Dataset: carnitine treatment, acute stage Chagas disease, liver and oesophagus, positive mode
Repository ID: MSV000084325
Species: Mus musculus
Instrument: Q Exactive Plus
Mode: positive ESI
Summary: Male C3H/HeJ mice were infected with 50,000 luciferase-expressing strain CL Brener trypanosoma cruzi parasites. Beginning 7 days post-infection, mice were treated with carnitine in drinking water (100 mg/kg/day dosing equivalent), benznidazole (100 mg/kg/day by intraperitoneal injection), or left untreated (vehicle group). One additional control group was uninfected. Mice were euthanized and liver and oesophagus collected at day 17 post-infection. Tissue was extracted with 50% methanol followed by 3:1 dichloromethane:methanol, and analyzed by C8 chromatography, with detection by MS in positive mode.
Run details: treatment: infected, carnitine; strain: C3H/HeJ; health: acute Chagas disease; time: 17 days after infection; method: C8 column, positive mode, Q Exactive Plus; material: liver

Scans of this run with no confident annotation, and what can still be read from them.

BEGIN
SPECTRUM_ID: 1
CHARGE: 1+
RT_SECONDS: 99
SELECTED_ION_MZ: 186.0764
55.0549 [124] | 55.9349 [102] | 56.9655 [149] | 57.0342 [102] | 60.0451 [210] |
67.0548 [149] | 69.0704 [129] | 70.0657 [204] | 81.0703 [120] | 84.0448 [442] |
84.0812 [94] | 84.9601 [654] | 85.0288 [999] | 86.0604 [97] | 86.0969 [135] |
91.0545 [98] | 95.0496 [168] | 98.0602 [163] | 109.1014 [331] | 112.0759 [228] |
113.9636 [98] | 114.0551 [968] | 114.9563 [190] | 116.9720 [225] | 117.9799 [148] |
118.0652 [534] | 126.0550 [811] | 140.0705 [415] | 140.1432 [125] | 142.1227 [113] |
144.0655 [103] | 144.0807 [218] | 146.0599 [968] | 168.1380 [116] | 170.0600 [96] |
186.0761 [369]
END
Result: Tentative composition C8H12NO4+. (p = 0.67).
Peak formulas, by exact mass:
m/z 186.0761 C8H12NO4+ precursor
m/z 144.0655 C6H10NO3+ (loss of C2H2O)
m/z 140.0705 C7H10NO2+ (loss of CH2O2)
m/z 126.0550 C6H8NO2+ (loss of C2H4O2)
m/z 114.0551 C5H8NO2+ (loss of C3H4O2)
m/z 112.0759 C6H10NO+ (loss of C2H2O3)
m/z 98.0602 C5H8NO+ (loss of C3H4O3)
m/z 95.0496 C6H7O+ (loss of C2H5NO3)
m/z 91.0545 C7H7+ (loss of CH5NO4)
m/z 86.0969 C5H12N+ (loss of C3O4)
m/z 86.0604 C4H8NO+
m/z 85.0288 C4H5O2+
m/z 84.0812 C5H10N+
m/z 84.0448 C4H6NO+
m/z 81.0703 C6H9+
m/z 70.0657 C4H8N+
m/z 69.0704 C5H9+
m/z 67.0548 C5H7+
m/z 60.0451 C2H6NO+
m/z 57.0342 C3H5O+
m/z 55.0549 C4H7+

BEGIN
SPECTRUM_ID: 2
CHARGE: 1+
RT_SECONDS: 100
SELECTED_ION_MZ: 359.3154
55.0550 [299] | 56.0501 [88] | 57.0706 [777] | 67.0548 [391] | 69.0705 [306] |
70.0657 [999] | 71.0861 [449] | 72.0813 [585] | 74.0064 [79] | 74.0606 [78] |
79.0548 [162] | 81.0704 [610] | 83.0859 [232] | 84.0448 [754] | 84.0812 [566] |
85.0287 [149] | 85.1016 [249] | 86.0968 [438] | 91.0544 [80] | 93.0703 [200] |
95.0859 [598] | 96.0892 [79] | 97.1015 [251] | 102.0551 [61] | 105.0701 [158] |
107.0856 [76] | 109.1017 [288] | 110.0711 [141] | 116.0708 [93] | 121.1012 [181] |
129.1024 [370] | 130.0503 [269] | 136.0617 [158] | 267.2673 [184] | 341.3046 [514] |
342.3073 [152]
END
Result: Low-mass fragments fit 130.0503 C5H8NO3+, 121.1012 C9H13+, 116.0708 C5H10NO2+, 110.0711 C5H8N3+, 109.1017 C8H13+, 107.0856 C8H11+, 105.0701 C8H9+, 102.0551 C4H8NO2+, 97.1015 C7H13+, 95.0859 C7H11+, 93.0703 C7H9+, 91.0544 C7H7+, 86.0968 C5H12N+, 85.1016 C6H13+, 85.0287 C4H5O2+, 84.0812 C5H10N+, 84.0448 C4H6NO+, 83.0859 C6H11+, 81.0704 C6H9+, 79.0548 C6H7+, 74.0606 C3H8NO+, 72.0813 C4H10N+, 71.0861 C5H11+, 70.0657 C4H8N+, 69.0705 C5H9+, 67.0548 C5H7+, 57.0706 C4H9+, 56.0501 C3H6N+, 55.0550 C4H7+.

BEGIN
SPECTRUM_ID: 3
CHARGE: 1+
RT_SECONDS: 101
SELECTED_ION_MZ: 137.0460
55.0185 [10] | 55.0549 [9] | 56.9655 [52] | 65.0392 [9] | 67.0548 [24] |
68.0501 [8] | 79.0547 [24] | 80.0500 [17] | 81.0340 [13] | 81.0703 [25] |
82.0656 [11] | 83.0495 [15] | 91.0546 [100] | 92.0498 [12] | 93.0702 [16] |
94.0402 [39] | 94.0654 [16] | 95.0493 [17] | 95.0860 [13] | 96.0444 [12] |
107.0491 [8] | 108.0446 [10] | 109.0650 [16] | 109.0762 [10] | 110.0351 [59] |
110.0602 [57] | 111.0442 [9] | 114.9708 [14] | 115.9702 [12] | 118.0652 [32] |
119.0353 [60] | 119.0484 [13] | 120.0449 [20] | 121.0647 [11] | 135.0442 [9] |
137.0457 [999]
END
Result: Ion C5H5N4O+, likely [M+H]+ of C5H4N4O; structure open.

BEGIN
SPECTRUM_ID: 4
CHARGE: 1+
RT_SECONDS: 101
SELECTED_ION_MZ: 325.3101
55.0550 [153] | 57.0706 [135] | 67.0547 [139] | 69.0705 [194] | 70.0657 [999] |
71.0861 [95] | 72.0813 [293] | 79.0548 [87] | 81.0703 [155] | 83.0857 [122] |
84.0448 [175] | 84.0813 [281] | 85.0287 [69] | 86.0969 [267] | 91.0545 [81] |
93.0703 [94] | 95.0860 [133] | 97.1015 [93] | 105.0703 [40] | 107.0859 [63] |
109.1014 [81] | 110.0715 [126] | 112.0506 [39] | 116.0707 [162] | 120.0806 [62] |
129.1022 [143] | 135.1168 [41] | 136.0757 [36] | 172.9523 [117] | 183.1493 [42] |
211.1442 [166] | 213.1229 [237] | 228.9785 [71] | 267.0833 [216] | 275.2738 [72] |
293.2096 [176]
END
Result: Low-mass fragments fit 120.0806 C8H10N+, 116.0707 C5H10NO2+, 110.0715 C5H8N3+, 109.1014 C8H13+, 107.0859 C8H11+, 97.1015 C7H13+, 95.0860 C7H11+, 93.0703 C7H9+, 91.0545 C7H7+, 86.0969 C5H12N+, 85.0287 C4H5O2+, 84.0813 C5H10N+, 84.0448 C4H6NO+, 83.0857 C6H11+, 81.0703 C6H9+, 79.0548 C6H7+, 72.0813 C4H10N+, 71.0861 C5H11+, 70.0657 C4H8N+, 69.0705 C5H9+, 67.0547 C5H7+, 57.0706 C4H9+, 55.0550 C4H7+.

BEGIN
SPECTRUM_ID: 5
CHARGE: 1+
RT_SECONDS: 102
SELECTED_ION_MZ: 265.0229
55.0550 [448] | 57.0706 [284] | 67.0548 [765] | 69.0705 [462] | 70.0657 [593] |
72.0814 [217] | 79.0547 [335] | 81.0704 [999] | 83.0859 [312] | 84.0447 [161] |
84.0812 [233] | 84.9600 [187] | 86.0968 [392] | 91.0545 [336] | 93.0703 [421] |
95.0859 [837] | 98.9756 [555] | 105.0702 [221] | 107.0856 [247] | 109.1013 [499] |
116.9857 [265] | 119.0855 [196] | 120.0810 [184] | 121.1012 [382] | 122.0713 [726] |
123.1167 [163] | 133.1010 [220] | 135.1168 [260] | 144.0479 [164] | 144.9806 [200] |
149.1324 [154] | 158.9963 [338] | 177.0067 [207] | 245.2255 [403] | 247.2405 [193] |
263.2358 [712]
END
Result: Precursor loses C6H12O6 to 84.9600. Low-mass fragments fit 84.0812 C5H10N+, 84.0447 C4H6NO+, 70.0657 C4H8N+, 57.0706 C4H9+, 55.0550 C4H7+.

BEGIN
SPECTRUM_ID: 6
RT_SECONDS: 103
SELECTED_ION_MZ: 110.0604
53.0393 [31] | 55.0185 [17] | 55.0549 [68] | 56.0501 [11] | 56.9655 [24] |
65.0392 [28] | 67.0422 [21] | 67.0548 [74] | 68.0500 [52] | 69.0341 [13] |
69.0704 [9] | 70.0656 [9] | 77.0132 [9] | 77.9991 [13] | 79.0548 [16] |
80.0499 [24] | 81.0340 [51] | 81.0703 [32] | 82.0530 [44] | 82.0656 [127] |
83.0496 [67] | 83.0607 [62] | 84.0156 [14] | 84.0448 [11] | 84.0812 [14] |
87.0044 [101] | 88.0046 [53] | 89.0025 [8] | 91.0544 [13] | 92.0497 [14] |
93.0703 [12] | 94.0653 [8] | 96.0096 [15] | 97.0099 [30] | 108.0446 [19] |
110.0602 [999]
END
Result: Ion C6H8NO+, likely [M+H]+ of C6H7NO; structure open. A better scan would help confirm this. (p = 0.83).
Peak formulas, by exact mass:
m/z 110.0602 C6H8NO+ precursor
m/z 92.0497 C6H6N+ (loss of H2O)
m/z 84.0448 C4H6NO+ (loss of C2H2)
m/z 83.0496 C5H7O+ (loss of HCN)
m/z 82.0656 C5H8N+ (loss of CO)
m/z 81.0340 C5H5O+ (loss of CH3N)
m/z 80.0499 C5H6N+ (loss of CH2O)
m/z 69.0341 C4H5O+ (loss of C2H3N)
m/z 68.0500 C4H6N+ (loss of C2H2O)
m/z 67.0548 C5H7+ (loss of HNCO)
m/z 65.0392 C5H5+ (loss of CH3NO)
m/z 56.0501 C3H6N+ (loss of C3H2O)
m/z 55.0549 C4H7+ (loss of C2HNO)
m/z 55.0185 C3H3O+ (loss of C3H5N)
m/z 53.0393 C4H5+ (loss of C2H3NO)
Structure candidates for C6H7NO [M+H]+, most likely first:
2-aminophenol, Nc1ccccc1O 5%
2-methyl-4-oxopent-2-enenitrile, CC(=O)C=C(C)C#N 4%
3-oxocyclopentanecarbonitrile, N#CC1CCC(=O)C1 3%
something else 88%

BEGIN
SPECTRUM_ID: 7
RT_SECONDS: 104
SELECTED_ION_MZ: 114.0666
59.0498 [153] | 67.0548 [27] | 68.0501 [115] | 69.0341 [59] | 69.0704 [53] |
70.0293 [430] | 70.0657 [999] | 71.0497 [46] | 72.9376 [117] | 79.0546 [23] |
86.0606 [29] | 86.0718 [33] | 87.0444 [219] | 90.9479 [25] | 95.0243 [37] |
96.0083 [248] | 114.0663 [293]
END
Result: Tentative composition C4H8N3O+.

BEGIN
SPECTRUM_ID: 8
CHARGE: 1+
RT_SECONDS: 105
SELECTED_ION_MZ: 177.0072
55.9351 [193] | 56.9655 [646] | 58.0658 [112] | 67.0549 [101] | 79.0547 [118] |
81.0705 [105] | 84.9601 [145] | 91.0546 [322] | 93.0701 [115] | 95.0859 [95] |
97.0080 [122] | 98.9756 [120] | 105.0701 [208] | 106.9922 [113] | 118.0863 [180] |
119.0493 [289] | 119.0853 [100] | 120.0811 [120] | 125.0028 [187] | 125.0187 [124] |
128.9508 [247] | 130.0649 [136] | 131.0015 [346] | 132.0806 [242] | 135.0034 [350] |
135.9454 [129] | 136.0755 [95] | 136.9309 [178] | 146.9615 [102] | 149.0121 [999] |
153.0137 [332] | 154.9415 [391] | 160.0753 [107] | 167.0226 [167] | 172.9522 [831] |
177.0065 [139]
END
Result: Likely iron adduct ion: FeC2H9N4O2+. (p = 0.94)

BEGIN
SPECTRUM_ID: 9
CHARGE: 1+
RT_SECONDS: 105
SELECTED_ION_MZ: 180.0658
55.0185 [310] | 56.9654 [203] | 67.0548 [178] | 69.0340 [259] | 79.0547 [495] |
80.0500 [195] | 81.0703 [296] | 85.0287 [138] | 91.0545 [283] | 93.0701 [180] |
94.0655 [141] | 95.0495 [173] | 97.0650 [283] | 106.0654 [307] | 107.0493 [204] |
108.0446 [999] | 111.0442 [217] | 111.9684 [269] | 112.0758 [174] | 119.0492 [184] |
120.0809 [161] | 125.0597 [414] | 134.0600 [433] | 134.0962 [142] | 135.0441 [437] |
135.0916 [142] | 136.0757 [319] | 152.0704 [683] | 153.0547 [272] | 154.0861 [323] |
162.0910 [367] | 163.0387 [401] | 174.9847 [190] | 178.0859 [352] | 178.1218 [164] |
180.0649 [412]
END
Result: Tentative composition C9H10NO3+. (p = 0.74).
Peak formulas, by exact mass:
m/z 180.0649 C9H10NO3+ precursor
m/z 163.0387 C9H7O3+ (loss of NH3)
m/z 153.0547 C8H9O3+ (loss of HCN)
m/z 152.0704 C8H10NO2+ (loss of CO)
m/z 136.0757 C8H10NO+ (loss of CO2)
m/z 135.0441 C8H7O2+ (loss of CH3NO)
m/z 134.0600 C8H8NO+ (loss of CH2O2)
m/z 125.0597 C7H9O2+ (loss of C2HNO)
m/z 119.0492 C8H7O+ (loss of CH3NO2)
m/z 111.0442 C6H7O2+ (loss of C3H3NO)
m/z 108.0446 C6H6NO+ (loss of C3H4O2)
m/z 107.0493 C7H7O+ (loss of C2H3NO2)
m/z 106.0654 C7H8N+ (loss of C2H2O3)
m/z 97.0650 C6H9O+ (loss of C3HNO2)
m/z 95.0495 C6H7O+ (loss of C3H3NO2)
m/z 94.0655 C6H8N+ (loss of C3H2O3)
m/z 93.0701 C7H9+ (loss of C2HNO3)
m/z 91.0545 C7H7+ (loss of C2H3NO3)
m/z 85.0287 C4H5O2+ (loss of C5H5NO)
m/z 81.0703 C6H9+ (loss of C3HNO3)
m/z 80.0500 C5H6N+
m/z 79.0547 C6H7+
m/z 69.0340 C4H5O+
m/z 67.0548 C5H7+
m/z 55.0185 C3H3O+
Structure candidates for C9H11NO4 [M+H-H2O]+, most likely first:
dopa, NC(Cc1ccc(O)c(O)c1)C(=O)O 30%
something else 70%

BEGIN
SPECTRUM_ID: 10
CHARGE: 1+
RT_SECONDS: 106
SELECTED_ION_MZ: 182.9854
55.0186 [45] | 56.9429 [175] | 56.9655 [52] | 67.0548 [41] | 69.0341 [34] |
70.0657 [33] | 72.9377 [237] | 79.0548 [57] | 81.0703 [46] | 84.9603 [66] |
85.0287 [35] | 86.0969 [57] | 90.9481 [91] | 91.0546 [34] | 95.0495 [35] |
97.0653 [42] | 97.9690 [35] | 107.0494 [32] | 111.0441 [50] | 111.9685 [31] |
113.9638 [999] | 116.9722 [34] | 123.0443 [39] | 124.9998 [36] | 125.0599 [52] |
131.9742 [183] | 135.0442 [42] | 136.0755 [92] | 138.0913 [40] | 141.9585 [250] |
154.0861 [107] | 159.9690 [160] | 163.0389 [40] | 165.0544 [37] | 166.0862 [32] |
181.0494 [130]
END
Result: Likely iron adduct ion: FeC5H7N2O2+. (p = 0.76)

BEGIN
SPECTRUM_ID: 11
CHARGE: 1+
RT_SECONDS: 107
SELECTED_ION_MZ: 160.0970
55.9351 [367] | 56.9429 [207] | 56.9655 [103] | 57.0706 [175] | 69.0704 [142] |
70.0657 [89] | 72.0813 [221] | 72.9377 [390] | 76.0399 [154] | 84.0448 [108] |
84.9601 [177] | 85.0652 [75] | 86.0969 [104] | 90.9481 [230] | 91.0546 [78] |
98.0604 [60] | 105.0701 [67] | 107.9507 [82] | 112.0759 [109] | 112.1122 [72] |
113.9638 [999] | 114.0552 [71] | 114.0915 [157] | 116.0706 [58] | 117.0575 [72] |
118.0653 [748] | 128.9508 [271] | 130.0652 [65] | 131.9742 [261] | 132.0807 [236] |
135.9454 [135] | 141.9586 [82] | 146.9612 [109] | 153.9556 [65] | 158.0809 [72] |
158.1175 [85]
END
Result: Ion C7H14NO3+, likely [M+H]+ of C7H13NO3; structure open. Some main peaks are unassigned, so the spectrum may be mixed.

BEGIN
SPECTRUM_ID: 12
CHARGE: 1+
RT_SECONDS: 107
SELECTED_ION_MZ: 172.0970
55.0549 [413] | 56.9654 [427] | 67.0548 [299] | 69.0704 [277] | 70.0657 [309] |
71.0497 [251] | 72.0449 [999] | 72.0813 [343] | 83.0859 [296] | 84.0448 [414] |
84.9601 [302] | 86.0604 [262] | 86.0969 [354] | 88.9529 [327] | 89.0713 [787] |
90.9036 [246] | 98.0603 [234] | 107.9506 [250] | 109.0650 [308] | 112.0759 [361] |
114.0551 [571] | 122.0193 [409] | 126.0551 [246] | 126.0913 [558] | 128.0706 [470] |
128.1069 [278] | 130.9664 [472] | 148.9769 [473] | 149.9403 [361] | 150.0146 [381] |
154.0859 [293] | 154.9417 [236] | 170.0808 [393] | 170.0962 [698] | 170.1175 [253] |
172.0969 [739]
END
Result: Ion C8H14NO3+, likely [M+H]+ of C8H13NO3; structure open. (p = 0.84).
Peak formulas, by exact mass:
m/z 172.0969 C8H14NO3+ precursor
m/z 154.0859 C8H12NO2+ (loss of H2O)
m/z 128.1069 C7H14NO+ (loss of CO2)
m/z 128.0706 C6H10NO2+ (loss of C2H4O)
m/z 126.0913 C7H12NO+ (loss of CH2O2)
m/z 126.0551 C6H8NO2+ (loss of C2H6O)
m/z 114.0551 C5H8NO2+ (loss of C3H6O)
m/z 112.0759 C6H10NO+ (loss of C2H4O2)
m/z 109.0650 C7H9O+ (loss of CH5NO2)
m/z 98.0603 C5H8NO+ (loss of C3H6O2)
m/z 86.0969 C5H12N+ (loss of C3H2O3)
m/z 86.0604 C4H8NO+ (loss of C4H6O2)
m/z 84.0448 C4H6NO+ (loss of C4H8O2)
m/z 83.0859 C6H11+ (loss of C2H3NO3)
m/z 72.0813 C4H10N+
m/z 72.0449 C3H6NO+
m/z 71.0497 C4H7O+
m/z 70.0657 C4H8N+
m/z 69.0704 C5H9+
m/z 67.0548 C5H7+
m/z 55.0549 C4H7+

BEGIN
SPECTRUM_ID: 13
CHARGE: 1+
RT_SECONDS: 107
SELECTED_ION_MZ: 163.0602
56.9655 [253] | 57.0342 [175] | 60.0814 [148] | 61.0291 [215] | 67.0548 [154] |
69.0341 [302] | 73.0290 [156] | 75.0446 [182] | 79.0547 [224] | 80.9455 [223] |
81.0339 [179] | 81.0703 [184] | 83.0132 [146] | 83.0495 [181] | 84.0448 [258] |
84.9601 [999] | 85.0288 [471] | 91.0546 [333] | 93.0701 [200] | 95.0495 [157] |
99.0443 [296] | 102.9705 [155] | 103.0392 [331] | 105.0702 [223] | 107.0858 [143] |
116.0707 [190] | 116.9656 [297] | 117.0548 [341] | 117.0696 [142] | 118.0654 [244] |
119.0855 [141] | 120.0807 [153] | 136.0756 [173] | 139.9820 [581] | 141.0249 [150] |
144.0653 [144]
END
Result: Precursor loses CH2O2 to 117.0548, C2H4O2 to 103.0392, CH2O2 + H2O to 99.0443. Low-mass fragments fit 117.0548 C5H9O3+, 103.0392 C4H7O3+, 99.0443 C5H7O2+, 95.0495 C6H7O+, 93.0701 C7H9+, 85.0288 C4H5O2+, 84.0448 C4H6NO+, 83.0495 C5H7O+, 75.0446 C3H7O2+, 73.0290 C3H5O2+, 69.0341 C4H5O+, 61.0291 C2H5O2+, 57.0342 C3H5O+.

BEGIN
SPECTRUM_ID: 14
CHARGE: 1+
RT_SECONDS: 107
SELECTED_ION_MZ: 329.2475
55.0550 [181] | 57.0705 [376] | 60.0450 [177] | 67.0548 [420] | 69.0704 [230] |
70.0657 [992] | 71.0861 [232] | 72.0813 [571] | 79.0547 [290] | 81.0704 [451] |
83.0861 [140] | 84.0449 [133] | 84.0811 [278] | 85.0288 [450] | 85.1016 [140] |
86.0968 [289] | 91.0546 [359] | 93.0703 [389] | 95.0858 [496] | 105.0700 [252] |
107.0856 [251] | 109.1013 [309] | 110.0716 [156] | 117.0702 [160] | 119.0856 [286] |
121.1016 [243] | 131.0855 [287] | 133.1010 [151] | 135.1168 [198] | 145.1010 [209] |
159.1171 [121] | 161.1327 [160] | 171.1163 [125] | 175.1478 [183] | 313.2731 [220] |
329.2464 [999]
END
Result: Low-mass fragments fit 171.1163 C13H15+, 161.1327 C12H17+, 159.1171 C12H15+, 145.1010 C11H13+, 135.1168 C10H15+, 133.1010 C10H13+, 131.0855 C10H11+, 121.1016 C9H13+, 119.0856 C9H11+, 117.0702 C9H9+, 110.0716 C5H8N3+, 109.1013 C8H13+, 107.0856 C8H11+, 105.0700 C8H9+, 95.0858 C7H11+, 93.0703 C7H9+, 91.0546 C7H7+, 86.0968 C5H12N+, 85.1016 C6H13+, 85.0288 C4H5O2+, 84.0811 C5H10N+, 84.0449 C4H6NO+, 83.0861 C6H11+, 81.0704 C6H9+, 79.0547 C6H7+, 72.0813 C4H10N+, 71.0861 C5H11+, 70.0657 C4H8N+, 69.0704 C5H9+, 67.0548 C5H7+, 60.0450 C2H6NO+, 57.0705 C4H9+, 55.0550 C4H7+.

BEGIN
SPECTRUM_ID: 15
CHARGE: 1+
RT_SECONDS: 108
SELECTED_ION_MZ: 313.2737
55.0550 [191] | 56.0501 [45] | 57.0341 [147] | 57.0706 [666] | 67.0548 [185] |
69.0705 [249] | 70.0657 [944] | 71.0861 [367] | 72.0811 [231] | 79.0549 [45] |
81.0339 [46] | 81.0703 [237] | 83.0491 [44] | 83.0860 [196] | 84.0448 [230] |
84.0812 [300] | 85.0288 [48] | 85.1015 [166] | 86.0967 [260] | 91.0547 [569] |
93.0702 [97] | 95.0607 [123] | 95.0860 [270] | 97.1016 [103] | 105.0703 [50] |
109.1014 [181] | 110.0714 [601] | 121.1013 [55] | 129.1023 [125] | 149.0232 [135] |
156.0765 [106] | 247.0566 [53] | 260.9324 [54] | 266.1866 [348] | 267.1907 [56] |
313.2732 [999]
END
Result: Low-mass fragments fit 110.0714 C5H8N3+, 109.1014 C8H13+, 105.0703 C8H9+, 97.1016 C7H13+, 95.0860 C7H11+, 95.0607 C5H7N2+, 93.0702 C7H9+, 91.0547 C7H7+, 86.0967 C5H12N+, 85.1015 C6H13+, 85.0288 C4H5O2+, 84.0812 C5H10N+, 84.0448 C4H6NO+, 83.0860 C6H11+, 81.0703 C6H9+, 72.0811 C4H10N+, 71.0861 C5H11+, 70.0657 C4H8N+, 69.0705 C5H9+, 67.0548 C5H7+, 57.0706 C4H9+, 57.0341 C3H5O+, 55.0550 C4H7+.

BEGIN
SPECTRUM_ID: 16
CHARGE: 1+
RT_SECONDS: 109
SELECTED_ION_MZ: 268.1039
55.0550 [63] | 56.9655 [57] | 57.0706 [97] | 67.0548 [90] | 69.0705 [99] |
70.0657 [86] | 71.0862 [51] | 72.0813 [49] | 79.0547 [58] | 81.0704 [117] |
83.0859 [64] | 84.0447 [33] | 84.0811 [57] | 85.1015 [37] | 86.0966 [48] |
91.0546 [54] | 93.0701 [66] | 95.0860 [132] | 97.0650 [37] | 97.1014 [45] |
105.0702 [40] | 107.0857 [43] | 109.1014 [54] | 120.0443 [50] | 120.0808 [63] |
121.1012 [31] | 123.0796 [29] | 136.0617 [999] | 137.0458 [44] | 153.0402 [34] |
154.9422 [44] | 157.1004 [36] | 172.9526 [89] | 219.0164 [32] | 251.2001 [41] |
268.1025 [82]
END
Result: [M+H]+ of C10H13N5O4; probably Adenosine, Nc1ncnc2c1ncn2C1OC(CO)C(O)C1O or a near isomer. (p = 0.83).
Peak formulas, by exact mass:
m/z 268.1025 C10H14N5O4+ precursor
m/z 137.0458 C5H5N4O+
m/z 136.0617 C5H6N5+
m/z 120.0808 C8H10N+
m/z 120.0443 C7H6NO+
m/z 97.1014 C7H13+
m/z 95.0860 C7H11+
m/z 93.0701 C7H9+
m/z 91.0546 C7H7+
m/z 84.0811 C5H10N+
m/z 83.0859 C6H11+
m/z 81.0704 C6H9+
m/z 79.0547 C6H7+
m/z 72.0813 C4H10N+
m/z 71.0862 C5H11+
m/z 70.0657 C4H8N+
m/z 69.0705 C5H9+
m/z 67.0548 C5H7+
m/z 57.0706 C4H9+
m/z 55.0550 C4H7+
Structure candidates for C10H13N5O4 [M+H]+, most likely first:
Adenosine, Nc1ncnc2c1ncn2C1OC(CO)C(O)C1O 48%
4-(6-aminopurin-9-yl)-2-(hydroxymethyl)oxolane-3,4-diol, Nc1ncnc2c1ncn2C1(O)COC(CO)C1O 3%
something else 49%
